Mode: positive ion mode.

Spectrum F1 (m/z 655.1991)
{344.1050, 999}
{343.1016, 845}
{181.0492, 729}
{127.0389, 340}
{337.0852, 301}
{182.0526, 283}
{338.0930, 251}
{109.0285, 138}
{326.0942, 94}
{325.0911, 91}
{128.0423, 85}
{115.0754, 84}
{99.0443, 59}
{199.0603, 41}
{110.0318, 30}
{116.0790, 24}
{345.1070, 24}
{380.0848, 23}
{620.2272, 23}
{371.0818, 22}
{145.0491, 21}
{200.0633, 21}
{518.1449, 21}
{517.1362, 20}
Best ion formula, uncertain: C31H36NaO14+. RT 4.2 min.
Peak formulas, by exact mass: m/z 344.1050 C22H16O4+• | m/z 343.1016 C15H19O9+ | m/z 338.0930 C23H14O3+• | m/z 337.0852 C23H13O3+ | m/z 325.0911 C15H17O8+ | m/z 199.0603 C9H11O5+ | m/z 181.0492 C9H9O4+ | m/z 127.0389 C6H7O3+ | m/z 115.0754 C6H11O2+ | m/z 109.0285 C6H5O2+ | m/z 99.0443 C5H7O2+

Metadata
Source: Thymus praecox
MS platform: Orbitrap Fusion
Sample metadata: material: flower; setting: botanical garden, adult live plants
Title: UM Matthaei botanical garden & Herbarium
